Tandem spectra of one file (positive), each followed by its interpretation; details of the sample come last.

{"spectrum_id": "F1", "precursor_mz": 271.1903, "precursor_charge": "1+", "ms2": [[271.1908, 100, "C15H27O4+ (precursor)"], [253.1799, 18, "C15H25O3+ loss of H2O"], [235.1693, 54, "C15H23O2+ loss of 2 H2O"], [207.1744, 32, "C14H23O+ loss of CH2O2 + H2O"], [199.1482, 18, "C15H19+ loss of H8O4"], [189.1638, 62, "C14H21+ loss of CH6O4"], [133.1013, 48], [121.1014, 25], [119.0858, 26, "C9H11+ loss of C6H16O4"], [109.1015, 18, "C8H13+ loss of C7H14O4"], [107.0859, 20, "C8H11+ loss of C7H16O4"], [95.0860, 26, "C7H11+ loss of C8H16O4"], [93.0704, 29, "C7H9+ loss of C8H18O4"], [81.0705, 20, "C6H9+ loss of C9H18O4"]]}
Interpretation: C15H27O4+; most likely C15H26O4 as [M+H]+. No structure assigned. Observed at 559 s.

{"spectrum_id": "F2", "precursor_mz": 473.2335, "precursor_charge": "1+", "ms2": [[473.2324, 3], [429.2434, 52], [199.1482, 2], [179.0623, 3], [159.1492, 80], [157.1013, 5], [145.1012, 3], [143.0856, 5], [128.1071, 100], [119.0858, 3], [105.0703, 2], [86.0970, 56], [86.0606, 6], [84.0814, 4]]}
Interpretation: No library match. No formula scored well. Fragments with one fitting formula: 159.1492 C8H19N2O+, 157.1013 C12H13+, 128.1071 C7H14NO+, 86.0970 C5H12N+, 86.0606 C4H8NO+. Often a marker: 86.0970 (leucine or isoleucine immonium); isomers are possible. Observed at 558 s.

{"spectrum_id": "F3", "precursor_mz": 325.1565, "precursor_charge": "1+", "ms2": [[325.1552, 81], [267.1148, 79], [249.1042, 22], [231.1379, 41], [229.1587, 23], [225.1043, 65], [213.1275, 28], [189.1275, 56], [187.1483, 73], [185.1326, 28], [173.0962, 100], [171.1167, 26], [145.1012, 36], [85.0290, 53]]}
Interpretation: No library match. Candidate ion formulas, none certain: C17H26O4P+ 0.15. Fragments with one fitting formula: 173.0962 C12H13O+, 85.0290 C4H5O2+. Observed at 560 s.

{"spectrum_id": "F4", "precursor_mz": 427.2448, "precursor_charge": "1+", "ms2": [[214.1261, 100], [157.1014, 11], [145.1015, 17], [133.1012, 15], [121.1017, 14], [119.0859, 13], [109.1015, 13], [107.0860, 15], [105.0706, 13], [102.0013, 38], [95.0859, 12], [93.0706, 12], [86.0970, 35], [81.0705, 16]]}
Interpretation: Possibly a dimer of the ion at 214.1261. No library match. Candidate ion formulas, none certain: C22H39N2O2S2+ 0.72. Top candidate: [M+H]+ of C22H38N2O2S2. If C22H39N2O2S2+: main product ions: 214.1261 C11H20NOS+, 157.1014 C12H13+, 119.0859 C9H11+, 109.1015 C8H13+, 107.0860 C8H11+, 105.0706 C8H9+, 102.0013 C3H4NOS+, 95.0859 C7H11+, 93.0706 C7H9+, 86.0970 C5H12N+, 81.0705 C6H9+. Observed at 567 s.

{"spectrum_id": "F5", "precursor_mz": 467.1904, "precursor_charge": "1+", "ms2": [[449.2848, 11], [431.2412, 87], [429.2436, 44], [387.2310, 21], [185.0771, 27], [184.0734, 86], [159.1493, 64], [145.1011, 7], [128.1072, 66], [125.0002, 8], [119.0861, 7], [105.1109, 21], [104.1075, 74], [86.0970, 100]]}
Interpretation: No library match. No formula scored well. Fragments with one fitting formula: 159.1493 C8H19N2O+, 128.1072 C7H14NO+, 119.0861 C9H11+, 104.1075 C5H14NO+, 86.0970 C5H12N+. Often a marker: 104.1075 (choline); isomers are possible. Observed at 568 s.

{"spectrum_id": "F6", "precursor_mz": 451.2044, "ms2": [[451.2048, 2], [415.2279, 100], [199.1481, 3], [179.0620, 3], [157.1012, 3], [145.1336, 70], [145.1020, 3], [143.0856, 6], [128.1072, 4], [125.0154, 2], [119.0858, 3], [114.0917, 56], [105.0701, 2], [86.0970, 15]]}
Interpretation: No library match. No formula scored well. Neutral losses: HCl to 415.2279. Fragments with one fitting formula: 145.1336 C7H17N2O+, 143.0856 C11H11+, 114.0917 C6H12NO+, 86.0970 C5H12N+. Often a marker: 86.0970 (leucine or isoleucine immonium); isomers are possible. Observed at 556 s.

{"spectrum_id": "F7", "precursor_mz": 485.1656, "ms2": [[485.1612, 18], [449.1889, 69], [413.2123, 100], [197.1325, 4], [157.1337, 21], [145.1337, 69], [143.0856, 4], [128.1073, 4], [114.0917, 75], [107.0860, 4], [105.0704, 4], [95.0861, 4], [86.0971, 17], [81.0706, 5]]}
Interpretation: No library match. No formula scored well. Fragments with one fitting formula: 157.1337 C8H17N2O+, 145.1337 C7H17N2O+, 114.0917 C6H12NO+, 86.0971 C5H12N+, 81.0706 C6H9+. Often a marker: 86.0971 (leucine or isoleucine immonium); isomers are possible. Observed at 563 s.

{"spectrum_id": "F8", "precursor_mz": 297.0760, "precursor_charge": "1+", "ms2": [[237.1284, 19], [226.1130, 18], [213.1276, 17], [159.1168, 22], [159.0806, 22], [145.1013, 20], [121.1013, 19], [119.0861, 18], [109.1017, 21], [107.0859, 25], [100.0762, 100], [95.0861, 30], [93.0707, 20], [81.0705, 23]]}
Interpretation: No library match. No formula scored well. Fragments with one fitting formula: 159.0806 C11H11O+, 100.0762 C5H10NO+, 95.0861 C7H11+, 93.0707 C7H9+, 81.0705 C6H9+. Observed at 561 s.

{"spectrum_id": "F9", "precursor_mz": 247.1693, "precursor_charge": "1+", "ms2": [[247.1697, 87, "C16H23O2+ (precursor)"], [229.1587, 20, "C16H21O+ loss of H2O"], [229.1219, 27], [201.1635, 32, "C15H21+ loss of CH2O2"], [201.1273, 18, "C14H17O+ loss of C2H6O"], [191.1066, 20, "C12H15O2+ loss of C4H8"], [187.1114, 26, "C13H15O+ loss of C3H8O"], [173.1326, 23, "C13H17+ loss of C3H6O2"], [173.0961, 24, "C12H13O+ loss of C4H10O"], [159.1170, 41, "C12H15+ loss of C4H8O2"], [145.1013, 44], [131.0858, 20, "C10H11+ loss of C6H12O2"], [124.0872, 100], [105.0704, 18, "C8H9+ loss of C8H14O2"]]}
Interpretation: The ion is C16H23O2+. Observed at 570 s.

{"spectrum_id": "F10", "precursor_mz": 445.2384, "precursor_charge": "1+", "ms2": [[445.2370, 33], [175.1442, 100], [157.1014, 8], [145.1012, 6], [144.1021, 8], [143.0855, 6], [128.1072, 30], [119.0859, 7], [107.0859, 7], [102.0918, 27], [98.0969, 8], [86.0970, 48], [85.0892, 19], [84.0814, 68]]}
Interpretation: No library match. No formula scored well. Fragments with one fitting formula: 157.1014 C12H13+, 144.1021 C7H14NO2+, 143.0855 C11H11+, 128.1072 C7H14NO+, 119.0859 C9H11+, 107.0859 C8H11+, 102.0918 C5H12NO+, 98.0969 C6H12N+, 86.0970 C5H12N+, 84.0814 C5H10N+. Often a marker: 86.0970 (leucine or isoleucine immonium), 84.0814 (lysine or pipecolate immonium); isomers are possible. Observed at 569 s.

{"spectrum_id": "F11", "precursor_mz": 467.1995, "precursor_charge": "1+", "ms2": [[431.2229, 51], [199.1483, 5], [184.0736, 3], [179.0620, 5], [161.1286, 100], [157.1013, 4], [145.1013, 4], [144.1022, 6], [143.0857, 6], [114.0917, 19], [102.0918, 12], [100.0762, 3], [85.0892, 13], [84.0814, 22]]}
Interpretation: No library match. No formula scored well. Fragments with one fitting formula: 161.1286 C7H17N2O2+, 144.1022 C7H14NO2+, 143.0857 C11H11+, 114.0917 C6H12NO+, 102.0918 C5H12NO+, 84.0814 C5H10N+. Often a marker: 84.0814 (lysine or pipecolate immonium); isomers are possible. Observed at 557 s.

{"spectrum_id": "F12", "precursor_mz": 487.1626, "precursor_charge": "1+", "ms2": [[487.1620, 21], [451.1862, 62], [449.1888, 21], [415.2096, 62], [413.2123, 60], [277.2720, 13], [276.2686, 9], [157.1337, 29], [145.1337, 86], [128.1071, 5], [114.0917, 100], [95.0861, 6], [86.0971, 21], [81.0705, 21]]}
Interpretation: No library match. No formula scored well. Neutral losses: HCl to 451.1862. Fragments with one fitting formula: 157.1337 C8H17N2O+, 145.1337 C7H17N2O+, 128.1071 C7H14NO+, 114.0917 C6H12NO+, 95.0861 C7H11+, 86.0971 C5H12N+, 81.0705 C6H9+. Often a marker: 86.0971 (leucine or isoleucine immonium); isomers are possible. Observed at 563 s.

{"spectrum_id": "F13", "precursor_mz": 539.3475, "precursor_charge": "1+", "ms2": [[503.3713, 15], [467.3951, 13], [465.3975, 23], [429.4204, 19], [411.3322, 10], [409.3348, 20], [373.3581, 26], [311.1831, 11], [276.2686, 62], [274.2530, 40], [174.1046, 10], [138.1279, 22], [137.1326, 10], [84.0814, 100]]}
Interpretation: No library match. Candidate ion formulas, none certain: C32H47N2O5+ 0.23. Neutral losses: HCl to 503.3713. Fragments with one fitting formula: 138.1279 C9H16N+, 137.1326 C10H17+, 84.0814 C5H10N+. Often a marker: 84.0814 (lysine or pipecolate immonium); isomers are possible. Observed at 564 s.

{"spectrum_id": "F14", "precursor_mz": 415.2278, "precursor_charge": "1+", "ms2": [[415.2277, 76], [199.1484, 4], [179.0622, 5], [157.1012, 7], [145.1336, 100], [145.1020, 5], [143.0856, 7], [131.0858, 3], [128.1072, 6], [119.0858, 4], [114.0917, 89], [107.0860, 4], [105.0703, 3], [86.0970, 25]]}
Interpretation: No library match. No formula scored well. Fragments with one fitting formula: 157.1012 C12H13+, 145.1336 C7H17N2O+, 143.0856 C11H11+, 128.1072 C7H14NO+, 114.0917 C6H12NO+, 86.0970 C5H12N+. Often a marker: 86.0970 (leucine or isoleucine immonium); isomers are possible. Observed at 557 s.

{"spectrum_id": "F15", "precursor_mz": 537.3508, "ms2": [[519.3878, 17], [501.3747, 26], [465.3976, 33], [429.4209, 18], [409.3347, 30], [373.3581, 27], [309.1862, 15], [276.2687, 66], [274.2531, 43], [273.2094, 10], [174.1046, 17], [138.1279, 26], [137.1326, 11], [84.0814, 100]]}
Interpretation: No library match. No formula scored well. Neutral losses: HCl to 501.3747. Fragments with one fitting formula: 138.1279 C9H16N+, 137.1326 C10H17+, 84.0814 C5H10N+. Often a marker: 84.0814 (lysine or pipecolate immonium); isomers are possible. Observed at 564 s.

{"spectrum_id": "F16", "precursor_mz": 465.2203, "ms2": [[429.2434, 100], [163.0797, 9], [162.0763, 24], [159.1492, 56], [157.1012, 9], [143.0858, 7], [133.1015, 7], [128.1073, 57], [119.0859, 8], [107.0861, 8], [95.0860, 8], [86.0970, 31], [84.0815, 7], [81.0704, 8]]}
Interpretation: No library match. No formula scored well. Fragments with one fitting formula: 159.1492 C8H19N2O+, 157.1012 C12H13+, 143.0858 C11H11+, 128.1073 C7H14NO+, 119.0859 C9H11+, 107.0861 C8H11+, 95.0860 C7H11+, 86.0970 C5H12N+, 84.0815 C5H10N+, 81.0704 C6H9+. Often a marker: 86.0970 (leucine or isoleucine immonium); isomers are possible. Observed at 568 s.

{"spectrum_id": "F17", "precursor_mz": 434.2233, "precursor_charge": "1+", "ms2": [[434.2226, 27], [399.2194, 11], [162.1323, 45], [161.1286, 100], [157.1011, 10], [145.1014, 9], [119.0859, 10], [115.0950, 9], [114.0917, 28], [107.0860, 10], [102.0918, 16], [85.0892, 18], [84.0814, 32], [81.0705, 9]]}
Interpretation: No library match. No formula scored well. Fragments with one fitting formula: 161.1286 C7H17N2O2+, 119.0859 C9H11+, 114.0917 C6H12NO+, 107.0860 C8H11+, 102.0918 C5H12NO+, 84.0814 C5H10N+, 81.0705 C6H9+. Often a marker: 84.0814 (lysine or pipecolate immonium); isomers are possible. Observed at 558 s.

{"spectrum_id": "F18", "precursor_mz": 508.3269, "precursor_charge": "1+", "ms2": [[508.3274, 60, "C28H46NO7+ (precursor)"], [184.0734, 1], [178.1075, 5, "C7H16NO4+"], [132.1021, 24, "C6H14NO2+"], [104.1074, 100, "C5H14NO+"], [86.0970, 6, "C5H12N+"]]}
Interpretation: [M+H]+ of C28H45NO7; probably CCC=CCC=CCC=CCC=CCC=CCC(=O)OCC(O)COC(OCC[N+](C)(C)C)C(=O)[O-] or a near isomer. Observed at 567 s.
Candidates for C28H45NO7 [M+H]+, with the chance of each: CCC=CCC=CCC=CCC=CCC=CCC(=O)OCC(O)COC(OCC[N+](C)(C)C)C(=O)[O-], p=0.71 | other, p=0.29

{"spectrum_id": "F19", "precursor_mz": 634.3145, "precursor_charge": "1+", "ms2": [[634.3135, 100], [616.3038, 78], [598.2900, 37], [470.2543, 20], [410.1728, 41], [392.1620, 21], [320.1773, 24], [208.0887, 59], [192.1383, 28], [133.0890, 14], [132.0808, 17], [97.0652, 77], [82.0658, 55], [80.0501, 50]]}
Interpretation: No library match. No formula scored well. Fragments with one fitting formula: 132.0808 C9H10N+, 97.0652 C6H9O+, 82.0658 C5H8N+, 80.0501 C5H6N+. Observed at 572 s.

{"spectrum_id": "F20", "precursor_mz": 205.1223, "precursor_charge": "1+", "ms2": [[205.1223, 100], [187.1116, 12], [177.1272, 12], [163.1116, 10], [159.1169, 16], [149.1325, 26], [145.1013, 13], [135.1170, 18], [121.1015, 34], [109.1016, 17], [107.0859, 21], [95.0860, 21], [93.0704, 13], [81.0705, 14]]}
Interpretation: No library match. No formula scored well. Neutral losses: H2O to 187.1116, CO to 177.1272, C2H2O to 163.1116, CH2O2 to 159.1169. Fragments with one fitting formula: 159.1169 C12H15+, 149.1325 C11H17+, 135.1170 C10H15+, 109.1016 C8H13+, 107.0859 C8H11+, 95.0860 C7H11+, 93.0704 C7H9+, 81.0705 C6H9+. Observed at 553 s.

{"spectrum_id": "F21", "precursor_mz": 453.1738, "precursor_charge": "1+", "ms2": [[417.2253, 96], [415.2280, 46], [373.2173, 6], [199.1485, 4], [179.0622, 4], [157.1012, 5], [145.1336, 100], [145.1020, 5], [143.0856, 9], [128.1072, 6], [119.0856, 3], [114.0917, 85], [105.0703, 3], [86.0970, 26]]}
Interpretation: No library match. No formula scored well. Fragments with one fitting formula: 157.1012 C12H13+, 145.1336 C7H17N2O+, 143.0856 C11H11+, 128.1072 C7H14NO+, 114.0917 C6H12NO+, 86.0970 C5H12N+. Often a marker: 86.0970 (leucine or isoleucine immonium); isomers are possible. Observed at 555 s.

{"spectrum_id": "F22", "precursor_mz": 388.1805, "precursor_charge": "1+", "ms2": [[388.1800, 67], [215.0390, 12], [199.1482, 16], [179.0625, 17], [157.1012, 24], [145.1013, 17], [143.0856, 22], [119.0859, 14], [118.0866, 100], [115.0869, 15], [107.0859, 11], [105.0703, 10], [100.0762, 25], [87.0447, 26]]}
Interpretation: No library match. Candidate ion formulas, none certain: C20H32Cl2NO2+ 0.16. Fragments with one fitting formula: 157.1012 C12H13+, 143.0856 C11H11+, 119.0859 C9H11+, 118.0866 C5H12NO2+, 115.0869 C5H11N2O+, 107.0859 C8H11+, 105.0703 C8H9+, 100.0762 C5H10NO+, 87.0447 C4H7O2+. Observed at 566 s.

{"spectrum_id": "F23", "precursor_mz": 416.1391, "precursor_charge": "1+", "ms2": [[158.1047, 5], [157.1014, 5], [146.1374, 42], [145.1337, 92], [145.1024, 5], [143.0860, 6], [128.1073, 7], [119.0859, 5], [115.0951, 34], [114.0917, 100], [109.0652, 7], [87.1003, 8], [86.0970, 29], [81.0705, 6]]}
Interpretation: Best ion formula, uncertain: C20H28Cl2NO4+. Observed at 555 s.

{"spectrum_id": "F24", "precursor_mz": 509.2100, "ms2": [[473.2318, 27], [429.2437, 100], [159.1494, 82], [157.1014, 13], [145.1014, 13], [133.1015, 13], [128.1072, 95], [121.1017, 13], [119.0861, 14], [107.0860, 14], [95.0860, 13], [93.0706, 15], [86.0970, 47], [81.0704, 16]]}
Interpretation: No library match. No formula scored well. Fragments with one fitting formula: 159.1494 C8H19N2O+, 157.1014 C12H13+, 128.1072 C7H14NO+, 119.0861 C9H11+, 107.0860 C8H11+, 95.0860 C7H11+, 93.0706 C7H9+, 86.0970 C5H12N+, 81.0704 C6H9+. Often a marker: 86.0970 (leucine or isoleucine immonium); isomers are possible. Observed at 560 s.

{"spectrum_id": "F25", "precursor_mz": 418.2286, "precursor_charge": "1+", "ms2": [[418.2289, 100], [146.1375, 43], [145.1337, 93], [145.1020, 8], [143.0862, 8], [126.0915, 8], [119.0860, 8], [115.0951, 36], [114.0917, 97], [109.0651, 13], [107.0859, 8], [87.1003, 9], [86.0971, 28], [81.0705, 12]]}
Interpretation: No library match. No formula scored well. Fragments with one fitting formula: 145.1337 C7H17N2O+, 143.0862 C11H11+, 126.0915 C7H12NO+, 119.0860 C9H11+, 114.0917 C6H12NO+, 109.0651 C7H9O+, 107.0859 C8H11+, 86.0971 C5H12N+, 81.0705 C6H9+. Often a marker: 86.0971 (leucine or isoleucine immonium); isomers are possible. Observed at 556 s.

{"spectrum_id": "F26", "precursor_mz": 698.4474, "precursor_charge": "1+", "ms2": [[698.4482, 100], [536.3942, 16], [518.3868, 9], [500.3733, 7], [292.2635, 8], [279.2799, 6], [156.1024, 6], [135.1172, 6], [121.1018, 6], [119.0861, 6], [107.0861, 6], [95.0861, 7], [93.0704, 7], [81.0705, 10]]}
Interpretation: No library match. Candidate ion formulas, none certain: C37H64NO11+ 0.78. If C37H64NO11+: main product ions: 518.3868 C31H52NO5+, 292.2635 C19H34NO+, 156.1024 C8H14NO2+, 135.1172 C10H15+, 119.0861 C9H11+, 107.0861 C8H11+, 95.0861 C7H11+, 93.0704 C7H9+, 81.0705 C6H9+. Neutral losses: C6H12O6 to 518.3868. Observed at 555 s.

{"spectrum_id": "F27", "precursor_mz": 311.1852, "precursor_charge": "1+", "ms2": [[311.1872, 5, "C17H27O5+ (precursor)"], [293.1750, 6, "C17H25O4+ loss of H2O"], [255.1226, 14, "C13H19O5+ loss of C4H8"], [237.1121, 79, "C13H17O4+ loss of C4H10O"], [219.1013, 1], [209.1172, 100, "C12H17O3+ loss of C5H10O2"], [191.1067, 5, "C12H15O2+ loss of C5H12O3"], [181.1223, 3], [181.0495, 5, "C9H9O4+ loss of C8H18O"], [163.1115, 1], [153.0546, 9, "C8H9O3+ loss of C9H18O2"], [125.0598, 1], [111.0444, 5, "C6H7O2+"], [83.0497, 1]]}
Interpretation: C17H27O5+; most likely C17H26O5 as [M+H]+. No structure assigned. Observed at 553 s.

{"spectrum_id": "F28", "precursor_mz": 486.4782, "precursor_charge": "1+", "ms2": [[486.4779, 33, "C32H60N3+ (precursor)"], [276.2685, 100, "C19H34N+"], [265.2639, 14, "C17H33N2+"], [211.2169, 24, "C13H27N2+"], [137.1325, 16, "C10H17+"], [129.1388, 18, "C7H17N2+"], [121.1014, 11], [112.1124, 20, "C7H14N+"], [109.1014, 7, "C8H13+"], [95.0860, 26, "C7H11+"], [84.0815, 8, "C5H10N+"], [81.0705, 98, "C6H9+"], [79.0548, 8, "C6H7+"], [75.0923, 8, "C3H11N2+"]]}
Interpretation: C32H60N3+; most likely C32H59N3 as [M+H]+. No structure assigned. Observed at 573 s.
Candidates for C32H59N3 [M+H]+, with the chance of each: CC(C)=CCCC(C)=CCCC(C)=CCNCCCCNCCCNCC=C(C)CCC=C(C)C (in silico), p=0.07 | CC(C)=CCCC(C)=CCCC(C)=CCNCCCCN(CC=C(C)CCC=C(C)C)CCCN (in silico), p=0.03 | other, p=0.90

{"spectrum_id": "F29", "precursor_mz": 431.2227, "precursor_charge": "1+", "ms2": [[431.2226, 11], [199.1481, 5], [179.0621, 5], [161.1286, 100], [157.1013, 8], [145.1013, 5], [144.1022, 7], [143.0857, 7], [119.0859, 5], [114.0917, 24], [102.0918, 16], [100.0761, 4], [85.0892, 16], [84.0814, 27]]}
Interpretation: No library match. No formula scored well. Fragments with one fitting formula: 161.1286 C7H17N2O2+, 157.1013 C12H13+, 144.1022 C7H14NO2+, 143.0857 C11H11+, 114.0917 C6H12NO+, 102.0918 C5H12NO+, 84.0814 C5H10N+. Often a marker: 84.0814 (lysine or pipecolate immonium); isomers are possible. Observed at 558 s.

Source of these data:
Source given for the study: environmental samples
Mass spectrometer: Q Exactive
Preparation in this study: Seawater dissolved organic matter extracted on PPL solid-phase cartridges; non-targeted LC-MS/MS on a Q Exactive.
Extract: PPL solid-phase extraction
Material: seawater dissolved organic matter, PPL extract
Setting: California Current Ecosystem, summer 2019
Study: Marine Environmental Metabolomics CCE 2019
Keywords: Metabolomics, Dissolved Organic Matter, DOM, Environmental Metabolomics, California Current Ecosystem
